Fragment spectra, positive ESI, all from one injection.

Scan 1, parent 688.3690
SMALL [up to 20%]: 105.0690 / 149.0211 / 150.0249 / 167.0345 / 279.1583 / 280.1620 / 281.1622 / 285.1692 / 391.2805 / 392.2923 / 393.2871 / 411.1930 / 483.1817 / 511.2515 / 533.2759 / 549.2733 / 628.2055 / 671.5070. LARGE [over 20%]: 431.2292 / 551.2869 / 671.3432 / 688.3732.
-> Precursor loses NH3 to 671.3432. No confident formula. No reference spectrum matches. tR 3.7 min.

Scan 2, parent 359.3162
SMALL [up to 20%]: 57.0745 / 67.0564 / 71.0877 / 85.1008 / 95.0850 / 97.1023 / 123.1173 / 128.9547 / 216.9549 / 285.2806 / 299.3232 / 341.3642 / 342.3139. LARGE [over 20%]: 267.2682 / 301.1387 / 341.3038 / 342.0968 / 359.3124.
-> A weak lead: MG 18:0, C21H42O4, [M+H]+. A better scan would help confirm this. tR 3.8 min.
Peak formulas, by exact mass: 85.1008 C6H13+; 95.0850 C7H11+; 123.1173 C9H15+; 267.2682 C18H35O+; 285.2806 C18H37O2+; 341.3038 C21H41O3+; 359.3124 C21H43O4+ precursor

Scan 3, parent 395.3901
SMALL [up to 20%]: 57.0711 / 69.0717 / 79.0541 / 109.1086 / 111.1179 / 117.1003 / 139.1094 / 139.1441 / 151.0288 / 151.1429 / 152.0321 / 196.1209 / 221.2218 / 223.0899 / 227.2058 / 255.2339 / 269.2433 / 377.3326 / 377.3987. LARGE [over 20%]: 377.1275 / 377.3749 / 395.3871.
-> Ion formula probably C26H51O2+. tR 3.8 min.

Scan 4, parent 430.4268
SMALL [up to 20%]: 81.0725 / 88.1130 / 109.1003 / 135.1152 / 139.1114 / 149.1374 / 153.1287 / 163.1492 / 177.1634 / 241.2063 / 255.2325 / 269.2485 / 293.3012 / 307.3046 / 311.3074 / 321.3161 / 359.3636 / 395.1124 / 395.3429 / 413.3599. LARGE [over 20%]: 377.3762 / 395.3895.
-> Precursor loses H2O + NH3 to 395.3895. Candidate ion formulas, none certain: C26H56NO3+ (score 0.56, explains 45%). Top candidate: [M+H]+ of C26H55NO3. If C26H56NO3+: peaks explained: 395.3895 C26H51O2+, 377.3762 C26H49O+, 177.1634 C13H21+, 163.1492 C12H19+, 88.1130 C5H14N+. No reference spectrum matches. tR 3.8 min.

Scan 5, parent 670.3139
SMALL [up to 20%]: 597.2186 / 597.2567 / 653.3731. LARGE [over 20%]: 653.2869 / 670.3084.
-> Precursor loses NH3 to 653.2869. Candidate ion formulas, none certain: C36H43F3N3O6+ (score 0.11, explains 77%). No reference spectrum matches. tR 3.8 min.

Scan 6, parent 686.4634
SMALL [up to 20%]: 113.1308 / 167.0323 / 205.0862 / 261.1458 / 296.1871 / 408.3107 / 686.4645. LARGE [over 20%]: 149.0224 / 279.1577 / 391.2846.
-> Ion formula probably C40H64NO8+. This ion alone may not settle the call. tR 3.8 min.
Peak formulas, by exact mass: 149.0224 C8H5O3+; 205.0862 C12H13O3+; 279.1577 C16H23O4+; 391.2846 C24H39O4+; 408.3107 C24H42NO4+; 686.4645 C40H64NO8+ precursor

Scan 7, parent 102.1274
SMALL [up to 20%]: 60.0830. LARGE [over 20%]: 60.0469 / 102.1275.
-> Ion formula probably C6H16N+. tR 3.9 min.

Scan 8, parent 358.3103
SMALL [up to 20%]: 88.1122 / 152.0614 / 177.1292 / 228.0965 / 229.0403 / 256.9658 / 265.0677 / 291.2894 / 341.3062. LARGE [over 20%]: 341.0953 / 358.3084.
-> Composition C22H41NNaO+; not identified further. This ion alone may not settle the call. tR 3.9 min.

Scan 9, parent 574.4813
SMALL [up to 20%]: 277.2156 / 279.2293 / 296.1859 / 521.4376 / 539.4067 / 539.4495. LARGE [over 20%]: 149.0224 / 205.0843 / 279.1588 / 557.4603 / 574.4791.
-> Ion formula probably C36H64NO4+. tR 3.9 min.
Peak formulas, by exact mass: 149.0224 C8H5O3+; 277.2156 C18H29O2+; 279.1588 C16H23O4+; 296.1859 C16H26NO4+; 539.4495 C36H59O3+; 557.4603 C36H61O4+; 574.4791 C36H64NO4+ precursor

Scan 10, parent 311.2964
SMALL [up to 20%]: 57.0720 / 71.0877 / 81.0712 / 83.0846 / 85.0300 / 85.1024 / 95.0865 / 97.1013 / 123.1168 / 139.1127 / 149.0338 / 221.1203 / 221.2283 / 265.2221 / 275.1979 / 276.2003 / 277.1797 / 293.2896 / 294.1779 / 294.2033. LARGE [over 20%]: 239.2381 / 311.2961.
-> Ion formula probably C20H39O2+. A better scan would help confirm this. tR 4.0 min.

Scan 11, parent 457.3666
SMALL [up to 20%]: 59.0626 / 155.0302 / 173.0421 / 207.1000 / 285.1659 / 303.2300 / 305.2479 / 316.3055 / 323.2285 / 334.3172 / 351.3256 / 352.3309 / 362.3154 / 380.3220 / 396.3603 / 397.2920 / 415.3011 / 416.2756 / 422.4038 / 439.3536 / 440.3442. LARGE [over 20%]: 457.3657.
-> Ion formula probably C28H50NaO3+. This ion alone may not settle the call. tR 4.0 min.

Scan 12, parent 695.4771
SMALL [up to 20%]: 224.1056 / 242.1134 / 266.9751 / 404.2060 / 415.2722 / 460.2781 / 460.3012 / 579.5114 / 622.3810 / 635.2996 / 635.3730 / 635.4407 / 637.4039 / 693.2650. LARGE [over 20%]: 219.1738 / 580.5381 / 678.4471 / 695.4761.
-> Ion formula probably C40H63N4O6+. tR 4.1 min.
Peak formulas, by exact mass: 219.1738 C15H23O+; 242.1134 C10H16N3O4+; 460.2781 C25H38N3O5+; 622.3810 C36H52N3O6+; 678.4471 C40H60N3O6+; 695.4761 C40H63N4O6+ precursor

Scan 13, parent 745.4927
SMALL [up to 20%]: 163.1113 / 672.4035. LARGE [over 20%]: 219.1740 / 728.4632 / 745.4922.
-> [M+NH4]+ of C44H61N3O6; best candidate, uncertain: CC(C)(C)c1cc(Cn2c(=O)n(Cc3cc(C(C)(C)C)c(O)c(C(C)(C)C)c3)c(=O)n(Cc3cc(C(C)(C)C)c(O)c(C(C)(C)C)c3)c2=O)ccc1O. Likely class: Benzene and substituted derivatives. tR 4.2 min.
Peak formulas, by exact mass: 163.1113 C11H15O+; 219.1740 C15H23O+; 672.4035 C40H54N3O6+; 728.4632 C44H62N3O6+; 745.4922 C44H65N4O6+ precursor
Structure candidates for C44H61N3O6 [M+NH4]+, most likely first: CC(C)(C)c1cc(Cn2c(=O)n(Cc3cc(C(C)(C)C)c(O)c(C(C)(C)C)c3)c(=O)n(Cc3cc(C(C)(C)C)c(O)c(C(C)(C)C)c3)c2=O)ccc1O 0.67; other 0.33

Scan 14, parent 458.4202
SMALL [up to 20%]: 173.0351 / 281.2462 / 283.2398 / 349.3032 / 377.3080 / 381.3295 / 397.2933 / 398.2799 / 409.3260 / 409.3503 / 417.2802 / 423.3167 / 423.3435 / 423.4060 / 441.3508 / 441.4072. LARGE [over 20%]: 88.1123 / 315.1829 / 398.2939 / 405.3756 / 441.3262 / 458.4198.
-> By mass alone: 88.1123 C5H14N+. No confident formula. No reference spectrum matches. tR 4.3 min.

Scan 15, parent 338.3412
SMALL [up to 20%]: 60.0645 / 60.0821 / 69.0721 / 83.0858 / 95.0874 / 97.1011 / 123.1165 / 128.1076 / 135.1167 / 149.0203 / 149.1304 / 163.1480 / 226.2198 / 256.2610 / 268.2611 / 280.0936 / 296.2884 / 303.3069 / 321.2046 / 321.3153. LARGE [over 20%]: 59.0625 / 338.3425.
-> Composition C22H44NO+; not identified further. tR 4.4 min.

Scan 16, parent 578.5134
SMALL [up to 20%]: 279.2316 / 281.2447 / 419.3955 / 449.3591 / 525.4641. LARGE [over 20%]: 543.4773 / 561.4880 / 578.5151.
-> Likely formula C36H64O4 ([M+NH4]+, ion C36H68NO4+). Likely class: Fatty Acyls. tR 4.5 min.
Peak formulas, by exact mass: 525.4641 C36H61O2+; 543.4773 C36H63O3+; 561.4880 C36H65O4+; 578.5151 C36H68NO4+ precursor
Structure candidates for C36H64O4 [M+NH4]+, most likely first: CCCCCCC1C=CC(CCCCCCCC(=O)O)C(C=CCCCCCCCC(=O)O)C1CCCCCC 0.30; CCCCCC=CCC1C(CCCCCC)C=CC(CCCCCCCC(=O)O)C1CCCCCCCC(=O)O 0.13; CCCCCC1C=CC(CCCCCCCCC(=O)O)C(C=CCCCCCCCCC(=O)O)C1CCCCC 0.09; other 0.48

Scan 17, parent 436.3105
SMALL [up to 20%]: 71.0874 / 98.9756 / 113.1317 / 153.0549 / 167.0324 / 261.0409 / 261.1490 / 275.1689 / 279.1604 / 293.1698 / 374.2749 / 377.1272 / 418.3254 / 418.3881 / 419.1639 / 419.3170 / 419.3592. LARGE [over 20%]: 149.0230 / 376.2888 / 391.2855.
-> Precursor loses C2H4O2 to 376.2888. By mass alone: 113.1317 C8H17+. Candidate ion formulas, none certain: C22H46NO5S+ (score 0.37, explains 55%). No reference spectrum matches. tR 4.5 min.

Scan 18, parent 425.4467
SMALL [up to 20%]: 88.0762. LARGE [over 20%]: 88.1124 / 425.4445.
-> Ion formula probably C27H57N2O+. tR 4.6 min.
Peak formulas, by exact mass: 88.0762 C4H10NO+; 88.1124 C5H14N+; 425.4445 C27H57N2O+ precursor

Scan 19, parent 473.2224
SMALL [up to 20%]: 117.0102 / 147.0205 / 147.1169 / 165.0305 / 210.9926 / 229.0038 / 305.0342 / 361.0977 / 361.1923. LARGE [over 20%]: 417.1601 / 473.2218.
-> Precursor loses C4H8 to 417.1601. Candidate ion formulas, none certain: C23H39O6P2+ (score 0.27, explains 95%). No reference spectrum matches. tR 4.7 min.

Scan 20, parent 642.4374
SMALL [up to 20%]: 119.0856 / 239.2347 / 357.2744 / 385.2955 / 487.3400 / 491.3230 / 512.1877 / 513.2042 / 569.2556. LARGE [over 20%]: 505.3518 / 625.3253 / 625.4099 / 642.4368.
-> Precursor loses NH3 to 625.4099. By mass alone: 119.0856 C9H11+. No confident formula. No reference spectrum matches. tR 4.7 min.

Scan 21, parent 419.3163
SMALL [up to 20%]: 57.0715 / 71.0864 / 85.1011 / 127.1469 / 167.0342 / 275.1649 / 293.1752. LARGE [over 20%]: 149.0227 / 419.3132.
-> Likely Diisononyl phthalate, CC(C)CCCCCCOC(=O)c1ccccc1C(=O)OCCCCCCC(C)C or a close isomer (C26H42O4, [M+H]+). tR 4.7 min.
Peak formulas, by exact mass: 71.0864 C5H11+; 85.1011 C6H13+; 149.0227 C8H5O3+; 167.0342 C8H7O4+; 275.1649 C17H23O3+; 293.1752 C17H25O4+; 419.3132 C26H43O4+ precursor
Structure candidates for C26H42O4 [M+H]+, most likely first: Diisononyl phthalate, CC(C)CCCCCCOC(=O)c1ccccc1C(=O)OCCCCCCC(C)C 0.76; Bis(3,5,5-trimethylhexyl) phthalate, CC(CCOC(=O)c1ccccc1C(=O)OCCC(C)CC(C)(C)C)CC(C)(C)C 0.08; other 0.16

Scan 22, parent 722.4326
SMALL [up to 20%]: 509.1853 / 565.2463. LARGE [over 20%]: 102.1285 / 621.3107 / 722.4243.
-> By mass alone: 102.1285 C6H16N+. Candidate ion formulas, none certain: C35H64NO14+ (score 0.28, explains 92%). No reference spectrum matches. tR 4.7 min.

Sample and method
Organism: Homo sapiens
This injection: method: positive mode QTOF; time: baseline; treatment: subcutaneous leptin; material: serum; clinical group: fatty liver disease (NAFLD)
Project: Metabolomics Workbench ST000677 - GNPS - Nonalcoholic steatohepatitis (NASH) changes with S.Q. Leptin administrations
